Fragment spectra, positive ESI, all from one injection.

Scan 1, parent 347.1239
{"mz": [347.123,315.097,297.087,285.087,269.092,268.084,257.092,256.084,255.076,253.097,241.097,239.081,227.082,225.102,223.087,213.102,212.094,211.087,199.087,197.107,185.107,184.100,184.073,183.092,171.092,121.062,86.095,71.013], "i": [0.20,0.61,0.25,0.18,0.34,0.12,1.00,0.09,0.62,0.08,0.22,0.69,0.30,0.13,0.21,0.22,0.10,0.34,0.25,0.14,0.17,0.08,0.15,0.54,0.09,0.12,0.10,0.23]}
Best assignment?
Likely formula C17H18N2O6 ([M+H]+, ion C17H19N2O6+). Retention 10.1 min.

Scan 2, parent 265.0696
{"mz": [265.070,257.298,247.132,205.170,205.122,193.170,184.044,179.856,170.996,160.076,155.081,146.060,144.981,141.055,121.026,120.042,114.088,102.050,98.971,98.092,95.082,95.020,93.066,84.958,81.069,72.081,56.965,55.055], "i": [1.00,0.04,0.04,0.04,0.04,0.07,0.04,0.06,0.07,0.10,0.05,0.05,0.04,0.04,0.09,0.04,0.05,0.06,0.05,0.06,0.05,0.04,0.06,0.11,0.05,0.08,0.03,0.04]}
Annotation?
The ion is C12H10N4NaO2+. This ion alone may not settle the call. Retention 10.2 min.

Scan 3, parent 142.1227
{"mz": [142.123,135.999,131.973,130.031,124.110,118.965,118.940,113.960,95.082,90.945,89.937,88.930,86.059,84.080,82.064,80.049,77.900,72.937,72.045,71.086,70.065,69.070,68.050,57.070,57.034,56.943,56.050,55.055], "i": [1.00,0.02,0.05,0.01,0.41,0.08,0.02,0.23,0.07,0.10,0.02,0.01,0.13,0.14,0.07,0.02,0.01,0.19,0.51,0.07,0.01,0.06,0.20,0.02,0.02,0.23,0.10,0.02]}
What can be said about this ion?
The ion is C8H16NO+. This ion alone may not settle the call. Retention 10.2 min.

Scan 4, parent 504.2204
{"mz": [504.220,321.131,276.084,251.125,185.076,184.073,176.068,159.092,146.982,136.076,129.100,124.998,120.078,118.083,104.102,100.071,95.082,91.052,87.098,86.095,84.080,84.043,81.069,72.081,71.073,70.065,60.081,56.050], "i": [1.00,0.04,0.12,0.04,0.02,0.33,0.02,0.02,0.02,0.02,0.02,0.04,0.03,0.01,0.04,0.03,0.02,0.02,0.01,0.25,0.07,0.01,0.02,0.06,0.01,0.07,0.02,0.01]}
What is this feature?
By mass alone: 81.069 C6H9+, 72.081 C4H10N+. Retention 10.2 min.

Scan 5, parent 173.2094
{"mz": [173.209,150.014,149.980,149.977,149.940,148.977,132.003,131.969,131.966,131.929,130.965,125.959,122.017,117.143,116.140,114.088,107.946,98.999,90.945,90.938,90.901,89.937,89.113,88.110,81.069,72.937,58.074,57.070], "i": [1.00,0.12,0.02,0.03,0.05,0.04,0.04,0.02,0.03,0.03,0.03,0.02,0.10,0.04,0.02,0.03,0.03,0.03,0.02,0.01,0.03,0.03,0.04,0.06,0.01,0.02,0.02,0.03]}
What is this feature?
Ion formula probably C11H26N+. What was isolated is the M+1 isotope of that ion. Retention 10.3 min.

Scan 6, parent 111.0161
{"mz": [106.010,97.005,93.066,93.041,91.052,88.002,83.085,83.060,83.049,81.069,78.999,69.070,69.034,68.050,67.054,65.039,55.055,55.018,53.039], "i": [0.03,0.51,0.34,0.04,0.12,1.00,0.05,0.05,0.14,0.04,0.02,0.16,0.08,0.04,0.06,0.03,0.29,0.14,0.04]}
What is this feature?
No annotation. Retention 10.3 min.

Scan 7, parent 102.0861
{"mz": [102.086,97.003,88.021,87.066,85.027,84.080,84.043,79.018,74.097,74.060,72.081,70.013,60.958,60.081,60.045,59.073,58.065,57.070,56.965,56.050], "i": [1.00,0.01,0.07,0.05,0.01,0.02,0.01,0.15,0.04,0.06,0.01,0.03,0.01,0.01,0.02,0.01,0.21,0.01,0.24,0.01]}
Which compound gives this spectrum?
Unassigned. Retention 10.3 min.

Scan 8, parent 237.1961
{"mz": [237.196,220.169,205.170,166.110,165.102,164.107,163.123,154.123,122.057,119.047,95.082,86.095,84.080,82.065,81.069,69.070,56.050], "i": [1.00,0.03,0.01,0.01,0.01,0.02,0.01,0.03,0.01,0.01,0.01,0.19,0.36,0.01,0.01,0.04,0.01], "ion": ["C14H25N2O+ (precursor)","C14H22NO+ (loss of NH3)","","","","C10H14NO+ (loss of C4H11N)","","C9H16NO+ (loss of C5H9N)","","","","C5H12N+ (loss of C9H13NO)","C5H10N+ (loss of C9H15NO)","","","C5H9+ (loss of C9H16N2O)",""]}
Which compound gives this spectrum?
Likely formula C14H24N2O ([M+H]+, ion C14H25N2O+). Confidence 0.84. Retention 10.3 min.

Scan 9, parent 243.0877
{"mz": [243.088,218.092,216.077,200.082,198.066,190.097,172.087,170.071,158.060,145.076,98.980], "i": [1.00,0.01,0.26,0.05,0.10,0.01,0.31,0.01,0.01,0.01,0.01], "ion": ["C12H11N4O2+ (precursor)","","","C11H10N3O+ (loss of HNCO)","C11H8N3O+ (loss of CH3NO)","","C10H10N3+ (loss of C2HNO2)","","","C9H9N2+ (loss of C3H2N2O2)",""]}
Best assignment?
Likely lumichrome, Cc1cc2nc3[nH]c(=O)[nH]c(=O)c3nc2cc1C (C12H10N4O2, [M+H]+). Class: Pteridines and derivatives. Confidence 0.85. Retention 10.3 min.
Candidates for C12H10N4O2 [M+H]+, with the chance of each: 0.85 lumichrome, Cc1cc2nc3[nH]c(=O)[nH]c(=O)c3nc2cc1C; 0.15 none of these

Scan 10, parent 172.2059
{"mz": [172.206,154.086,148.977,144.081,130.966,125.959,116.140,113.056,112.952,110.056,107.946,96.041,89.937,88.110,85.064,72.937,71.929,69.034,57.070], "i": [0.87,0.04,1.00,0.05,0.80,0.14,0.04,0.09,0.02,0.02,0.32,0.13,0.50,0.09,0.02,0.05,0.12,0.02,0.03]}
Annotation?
Ion formula probably C11H26N+. Some main peaks are unassigned, so the spectrum may be mixed. Retention 10.4 min.

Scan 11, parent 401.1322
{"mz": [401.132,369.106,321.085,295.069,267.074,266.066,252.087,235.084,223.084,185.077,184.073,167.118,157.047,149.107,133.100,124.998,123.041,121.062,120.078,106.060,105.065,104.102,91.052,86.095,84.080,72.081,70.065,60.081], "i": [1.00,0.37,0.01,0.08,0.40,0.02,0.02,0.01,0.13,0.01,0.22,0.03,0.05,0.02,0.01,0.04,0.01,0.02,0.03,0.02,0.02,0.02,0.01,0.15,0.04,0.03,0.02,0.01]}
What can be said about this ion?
By mass alone: 105.065 C3H9N2O2+, 72.081 C4H10N+, 70.065 C4H8N+. Retention 10.4 min.

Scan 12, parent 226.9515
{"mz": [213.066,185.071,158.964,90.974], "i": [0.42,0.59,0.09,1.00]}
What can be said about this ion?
Probably not a sample metabolite as such: salt cluster ion, C3HO4F3Na3+. This scan alone may not settle the call. Confidence 0.95. Retention 10.4 min.

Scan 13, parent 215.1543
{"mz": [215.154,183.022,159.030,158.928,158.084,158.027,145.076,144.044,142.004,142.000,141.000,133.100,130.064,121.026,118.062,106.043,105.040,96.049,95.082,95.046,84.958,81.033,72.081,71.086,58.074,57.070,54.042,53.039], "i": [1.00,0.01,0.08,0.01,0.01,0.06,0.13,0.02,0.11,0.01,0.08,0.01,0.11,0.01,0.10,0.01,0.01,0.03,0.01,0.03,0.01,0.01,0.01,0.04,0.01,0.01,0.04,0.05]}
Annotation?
Ion formula probably C14H19N2+. Retention 10.4 min.

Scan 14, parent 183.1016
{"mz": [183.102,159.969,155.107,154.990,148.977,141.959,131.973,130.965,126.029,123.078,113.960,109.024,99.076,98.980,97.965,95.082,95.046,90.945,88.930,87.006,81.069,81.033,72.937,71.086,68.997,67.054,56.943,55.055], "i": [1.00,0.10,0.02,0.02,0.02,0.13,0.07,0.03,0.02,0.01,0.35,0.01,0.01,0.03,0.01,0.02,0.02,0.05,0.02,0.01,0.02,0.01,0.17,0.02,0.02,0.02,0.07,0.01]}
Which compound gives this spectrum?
Reads as inorganic or metal-containing ion. Confidence 0.80. Retention 10.4 min.

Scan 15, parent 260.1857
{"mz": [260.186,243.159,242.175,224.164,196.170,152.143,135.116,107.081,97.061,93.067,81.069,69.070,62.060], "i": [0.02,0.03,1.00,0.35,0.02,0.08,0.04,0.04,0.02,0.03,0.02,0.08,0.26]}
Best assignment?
The ion is C13H26NO4+. Retention 10.5 min.

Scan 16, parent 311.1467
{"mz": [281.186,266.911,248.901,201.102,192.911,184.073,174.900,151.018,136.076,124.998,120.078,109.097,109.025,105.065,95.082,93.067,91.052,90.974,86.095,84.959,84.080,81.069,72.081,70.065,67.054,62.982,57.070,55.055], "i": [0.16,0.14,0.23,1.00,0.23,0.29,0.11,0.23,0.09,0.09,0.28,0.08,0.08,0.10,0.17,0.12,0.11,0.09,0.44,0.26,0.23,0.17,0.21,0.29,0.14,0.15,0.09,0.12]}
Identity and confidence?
By mass alone: 105.065 C3H9N2O2+, 81.069 C6H9+. Retention 10.5 min.

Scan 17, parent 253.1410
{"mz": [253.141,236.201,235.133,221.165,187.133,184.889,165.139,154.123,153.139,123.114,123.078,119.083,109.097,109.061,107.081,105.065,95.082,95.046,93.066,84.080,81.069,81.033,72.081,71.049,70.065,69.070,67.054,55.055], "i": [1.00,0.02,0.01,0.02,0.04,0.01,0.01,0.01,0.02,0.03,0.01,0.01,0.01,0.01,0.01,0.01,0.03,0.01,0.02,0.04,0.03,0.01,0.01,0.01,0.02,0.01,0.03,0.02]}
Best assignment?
By mass alone: 107.081 C3H11N2O2+, 105.065 C3H9N2O2+, 81.069 C6H9+, 81.033 C5H5O+, 72.081 C4H10N+. Retention 10.5 min.

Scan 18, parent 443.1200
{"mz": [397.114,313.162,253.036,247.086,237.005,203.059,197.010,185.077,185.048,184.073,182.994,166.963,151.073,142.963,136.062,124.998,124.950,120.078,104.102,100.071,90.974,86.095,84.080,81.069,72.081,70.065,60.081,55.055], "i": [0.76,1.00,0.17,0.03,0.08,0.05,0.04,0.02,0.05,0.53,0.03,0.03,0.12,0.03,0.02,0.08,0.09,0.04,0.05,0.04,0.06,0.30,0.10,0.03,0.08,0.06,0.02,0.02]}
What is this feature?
By mass alone: 72.081 C4H10N+, 70.065 C4H8N+. Retention 10.5 min.

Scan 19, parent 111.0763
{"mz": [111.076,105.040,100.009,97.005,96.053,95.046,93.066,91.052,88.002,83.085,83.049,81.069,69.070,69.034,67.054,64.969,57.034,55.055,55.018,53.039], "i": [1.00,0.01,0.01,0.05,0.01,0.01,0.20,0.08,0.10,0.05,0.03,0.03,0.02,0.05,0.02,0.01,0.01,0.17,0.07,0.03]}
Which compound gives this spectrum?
Neutral losses: H2O to 93.066. Retention 10.5 min.

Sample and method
Species: Caenorhabditis elegans
Mass spectrometer: Q Exactive HF
Preparation in this study: Methanol extraction of lyophilized worm pellets or spent medium; Vanquish UHPLC, Hypersil GOLD C18, water-acetonitrile with 0.1% formic acid; Q Exactive HF, positive mode, MS2 acquisition.
Run details: method: positive ion mode; genotype: cest-33 mutant; material: worm body (endo-metabolome)
Study: Modular metabolite assembly in C. elegans depends on carboxylesterases and formation of lysosome-related organelles
Repository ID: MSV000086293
